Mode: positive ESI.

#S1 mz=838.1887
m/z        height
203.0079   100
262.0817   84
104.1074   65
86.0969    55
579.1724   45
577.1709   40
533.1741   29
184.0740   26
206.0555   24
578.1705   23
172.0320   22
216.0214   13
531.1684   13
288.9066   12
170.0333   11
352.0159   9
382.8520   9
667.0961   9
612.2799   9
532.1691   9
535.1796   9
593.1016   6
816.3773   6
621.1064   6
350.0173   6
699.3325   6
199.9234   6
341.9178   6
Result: Fragments with one fitting formula: 104.1074 C5H14NO+, 86.0969 C5H12N+. Possible markers: 104.1074 (choline). No confident formula. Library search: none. RT = 1717 s

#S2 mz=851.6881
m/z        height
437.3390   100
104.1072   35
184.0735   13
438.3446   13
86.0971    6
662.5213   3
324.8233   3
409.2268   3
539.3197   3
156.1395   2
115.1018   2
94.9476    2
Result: Fragments with one fitting formula: 104.1072 C5H14NO+, 86.0971 C5H12N+. Possible markers: 104.1072 (choline). No confident formula. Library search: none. RT = 1719 s

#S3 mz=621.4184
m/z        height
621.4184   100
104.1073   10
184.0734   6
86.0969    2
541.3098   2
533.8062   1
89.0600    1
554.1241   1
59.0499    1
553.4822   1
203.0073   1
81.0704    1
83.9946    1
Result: Fragments with one fitting formula: 104.1073 C5H14NO+, 89.0600 C4H9O2+, 86.0969 C5H12N+, 81.0704 C6H9+, 59.0499 C3H7O+. Possible markers: 104.1073 (choline). No confident formula. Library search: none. RT = 1721 s

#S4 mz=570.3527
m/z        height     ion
511.2795   100        C25H45NaO7P+ (loss of C3H9N)
104.1073   97         C5H14NO+
146.9817   28         C2H5NaO4P+
86.0969    16         C5H12N+
512.2833   12
317.1453   8
365.3040   7          C21H42NaO3+
315.1291   4
335.1565   4
467.2556   3
89.0603    2
59.0499    2
105.1105   2
Result: Tentatively the lipid LPC 20:2 (C28H54NO7P, [M+Na]+). (p = 0.54). RT = 1711 s

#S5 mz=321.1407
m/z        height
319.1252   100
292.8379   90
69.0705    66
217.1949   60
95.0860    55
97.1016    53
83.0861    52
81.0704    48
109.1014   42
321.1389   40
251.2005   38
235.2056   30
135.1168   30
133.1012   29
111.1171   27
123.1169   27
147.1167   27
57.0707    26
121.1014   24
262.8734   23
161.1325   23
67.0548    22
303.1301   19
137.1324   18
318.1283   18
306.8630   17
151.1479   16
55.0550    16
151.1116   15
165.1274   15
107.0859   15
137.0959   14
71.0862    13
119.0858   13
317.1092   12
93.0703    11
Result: Losses from the precursor: H2O to 303.1301. Fragments with one fitting formula: 137.1324 C10H17+, 135.1168 C10H15+, 133.1012 C10H13+, 123.1169 C9H15+, 121.1014 C9H13+, 119.0858 C9H11+, 111.1171 C8H15+, 109.1014 C8H13+, 107.0859 C8H11+, 97.1016 C7H13+, 95.0860 C7H11+, 93.0703 C7H9+, 83.0861 C6H11+, 81.0704 C6H9+, 71.0862 C5H11+, 69.0705 C5H9+, 67.0548 C5H7+, 57.0707 C4H9+, 55.0550 C4H7+. No confident formula. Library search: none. RT = 1714 s

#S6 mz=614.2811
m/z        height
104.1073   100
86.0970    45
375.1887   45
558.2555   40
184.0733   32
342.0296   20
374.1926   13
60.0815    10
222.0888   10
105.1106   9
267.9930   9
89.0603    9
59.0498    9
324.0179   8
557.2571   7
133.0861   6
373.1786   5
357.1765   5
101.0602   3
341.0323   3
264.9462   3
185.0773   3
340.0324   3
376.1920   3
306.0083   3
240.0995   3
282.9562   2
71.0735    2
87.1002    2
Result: Fragments with one fitting formula: 133.0861 C6H13O3+, 104.1073 C5H14NO+, 89.0603 C4H9O2+, 86.0970 C5H12N+, 60.0815 C3H10N+, 59.0498 C3H7O+. Possible markers: 104.1073 (choline). No confident formula. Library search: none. RT = 1722 s

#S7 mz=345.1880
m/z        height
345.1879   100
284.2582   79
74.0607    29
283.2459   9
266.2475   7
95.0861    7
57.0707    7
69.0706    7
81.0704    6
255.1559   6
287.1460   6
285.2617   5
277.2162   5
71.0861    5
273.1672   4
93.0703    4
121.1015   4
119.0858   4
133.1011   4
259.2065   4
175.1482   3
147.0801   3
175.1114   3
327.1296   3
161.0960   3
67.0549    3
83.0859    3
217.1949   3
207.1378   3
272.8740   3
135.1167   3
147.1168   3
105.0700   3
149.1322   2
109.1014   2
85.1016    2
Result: Fragments with one fitting formula: 95.0861 C7H11+, 81.0704 C6H9+, 74.0607 C3H8NO+, 71.0861 C5H11+, 69.0706 C5H9+, 57.0707 C4H9+. No confident formula. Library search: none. RT = 1711 s

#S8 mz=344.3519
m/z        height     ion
74.0607    100        C3H8NO+
284.2581   54
282.2429   25
283.2461   17
57.0707    13         C4H9+
344.3552   13         C21H46NO2+ (precursor)
71.0862    10         C5H11+
95.0860    8          C7H11+
69.0706    7          C5H9+
85.1017    6          C6H13+
81.0704    6          C6H9+
104.1072   6          C5H14NO+
121.1008   6          C9H13+
277.2168   6
255.1564   5
133.1011   5
119.0857   5
93.0702    5          C7H9+
266.2477   5
89.0600    4
147.0803   4
107.0856   4          C8H11+
193.1218   4
147.1167   4
175.1483   4
282.2780   4
67.0548    4
83.0859    4
210.8737   4
287.1454   4
273.1671   3
217.1952   3
133.0854   3
105.0704   3
149.1324   3
93.0368    3
Result: Tentative composition C21H46NO2+. (p = 0.51). RT = 1712 s

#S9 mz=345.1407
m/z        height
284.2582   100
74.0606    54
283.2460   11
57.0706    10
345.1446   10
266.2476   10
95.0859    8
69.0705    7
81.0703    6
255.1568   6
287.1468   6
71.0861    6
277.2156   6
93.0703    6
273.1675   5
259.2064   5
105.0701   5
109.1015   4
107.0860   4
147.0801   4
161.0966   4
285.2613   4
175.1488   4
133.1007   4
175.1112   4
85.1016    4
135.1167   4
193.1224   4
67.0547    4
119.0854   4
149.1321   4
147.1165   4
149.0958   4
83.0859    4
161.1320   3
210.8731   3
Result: Fragments with one fitting formula: 95.0859 C7H11+, 93.0703 C7H9+, 81.0703 C6H9+, 74.0606 C3H8NO+, 71.0861 C5H11+, 69.0705 C5H9+, 57.0706 C4H9+. No confident formula. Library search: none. RT = 1712 s

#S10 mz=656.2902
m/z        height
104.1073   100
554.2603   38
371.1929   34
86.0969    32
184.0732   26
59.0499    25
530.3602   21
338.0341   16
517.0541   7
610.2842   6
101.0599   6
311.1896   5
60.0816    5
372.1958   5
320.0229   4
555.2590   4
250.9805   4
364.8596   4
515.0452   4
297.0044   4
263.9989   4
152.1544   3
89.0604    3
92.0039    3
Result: Fragments with one fitting formula: 104.1073 C5H14NO+, 101.0599 C5H9O2+, 86.0969 C5H12N+, 59.0499 C3H7O+. Possible markers: 104.1073 (choline). No confident formula. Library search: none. RT = 1710 s

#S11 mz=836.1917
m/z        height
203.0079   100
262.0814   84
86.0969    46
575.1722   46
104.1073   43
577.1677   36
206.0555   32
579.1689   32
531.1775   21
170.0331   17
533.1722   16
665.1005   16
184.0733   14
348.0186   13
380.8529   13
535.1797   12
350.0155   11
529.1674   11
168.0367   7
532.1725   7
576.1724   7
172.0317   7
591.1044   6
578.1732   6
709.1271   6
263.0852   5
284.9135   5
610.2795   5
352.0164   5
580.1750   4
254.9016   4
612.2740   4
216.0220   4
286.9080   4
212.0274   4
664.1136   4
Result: Fragments with one fitting formula: 104.1073 C5H14NO+, 86.0969 C5H12N+. Possible markers: 104.1073 (choline). No confident formula. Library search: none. RT = 1723 s

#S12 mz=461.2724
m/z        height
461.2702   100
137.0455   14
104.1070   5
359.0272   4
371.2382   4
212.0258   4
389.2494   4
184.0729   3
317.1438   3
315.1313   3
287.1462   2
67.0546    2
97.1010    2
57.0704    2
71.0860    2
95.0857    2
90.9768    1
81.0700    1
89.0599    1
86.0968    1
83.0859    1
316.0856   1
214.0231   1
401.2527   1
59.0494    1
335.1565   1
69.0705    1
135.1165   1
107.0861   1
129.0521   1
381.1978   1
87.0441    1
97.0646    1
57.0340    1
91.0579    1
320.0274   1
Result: Fragments with one fitting formula: 107.0861 C8H11+, 104.1070 C5H14NO+, 97.1010 C7H13+, 95.0857 C7H11+, 89.0599 C4H9O2+, 87.0441 C4H7O2+, 86.0968 C5H12N+, 83.0859 C6H11+, 81.0700 C6H9+, 71.0860 C5H11+, 69.0705 C5H9+, 67.0546 C5H7+, 59.0494 C3H7O+, 57.0704 C4H9+, 57.0340 C3H5O+. Possible markers: 104.1070 (choline). No confident formula. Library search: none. RT = 1715 s

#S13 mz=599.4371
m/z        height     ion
59.0500    100        C3H7O+
104.1072   23
101.0603   22         C5H9O2+
117.0912   20         C6H13O2+
86.0968    9
89.0604    9          C4H9O2+
345.1415   5
81.0705    4
321.1411   3
57.0342    3
184.0737   3
71.0862    3
90.9771    3
334.1298   3
87.0448    2
69.0706    2
115.0754   2
329.0582   2
Result: Tentatively CC(O)COC(C)COC(C)COC(C)COC(C)COCC(C)OCC(C)OCC(C)OCC(C)OCC(C)O or a related isomer (C30H62O11, [M+H]+). Class: Organooxygen compounds. (p = 0.51). RT = 1721 s.
Possible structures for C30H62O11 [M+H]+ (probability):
PPG (10), CC(O)COC(C)COC(C)COC(C)COC(C)COC(C)COC(C)COC(C)COC(C)COC(C)CO 30%
CC(O)COC(C)COC(C)COC(C)COC(C)COCC(C)OCC(C)OCC(C)OCC(C)OCC(C)O 9%
not listed 61%

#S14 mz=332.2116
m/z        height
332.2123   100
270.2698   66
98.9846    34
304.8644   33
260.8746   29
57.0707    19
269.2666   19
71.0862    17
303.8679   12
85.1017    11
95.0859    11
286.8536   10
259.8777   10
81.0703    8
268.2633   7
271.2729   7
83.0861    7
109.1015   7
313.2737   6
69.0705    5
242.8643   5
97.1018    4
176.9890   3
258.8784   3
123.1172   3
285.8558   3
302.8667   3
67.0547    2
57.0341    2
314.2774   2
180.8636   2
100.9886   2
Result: Fragments with one fitting formula: 109.1015 C8H13+, 97.1018 C7H13+, 95.0859 C7H11+, 85.1017 C6H13+, 83.0861 C6H11+, 81.0703 C6H9+, 71.0862 C5H11+, 69.0705 C5H9+. No confident formula. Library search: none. RT = 1717 s

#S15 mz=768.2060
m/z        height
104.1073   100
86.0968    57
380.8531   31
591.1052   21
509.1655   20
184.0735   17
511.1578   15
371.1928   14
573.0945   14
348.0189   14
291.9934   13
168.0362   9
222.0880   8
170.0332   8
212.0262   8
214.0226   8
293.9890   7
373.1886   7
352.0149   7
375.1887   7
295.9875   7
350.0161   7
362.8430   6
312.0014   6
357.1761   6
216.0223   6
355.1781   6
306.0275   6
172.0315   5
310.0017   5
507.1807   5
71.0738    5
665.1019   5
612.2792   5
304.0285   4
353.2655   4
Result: Fragments with one fitting formula: 104.1073 C5H14NO+, 86.0968 C5H12N+. Possible markers: 104.1073 (choline). No confident formula. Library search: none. RT = 1718 s

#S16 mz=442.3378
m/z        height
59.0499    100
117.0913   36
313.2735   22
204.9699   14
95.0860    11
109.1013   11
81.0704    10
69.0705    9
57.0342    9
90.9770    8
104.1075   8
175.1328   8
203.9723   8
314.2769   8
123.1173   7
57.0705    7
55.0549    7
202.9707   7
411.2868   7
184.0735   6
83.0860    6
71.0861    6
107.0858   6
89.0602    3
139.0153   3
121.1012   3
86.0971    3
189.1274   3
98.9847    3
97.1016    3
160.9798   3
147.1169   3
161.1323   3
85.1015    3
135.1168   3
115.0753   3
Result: Tentative composition C29H45O3+. What was isolated is the M+1 isotope of that ion. (p = 0.77). RT = 1721 s

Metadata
Organism: Bathymodiolus azoricus
MS platform: Q Exactive
Preparation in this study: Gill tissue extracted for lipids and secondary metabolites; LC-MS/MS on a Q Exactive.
Material: gill tissue
Data set: Bathymodiolus comp
MassIVE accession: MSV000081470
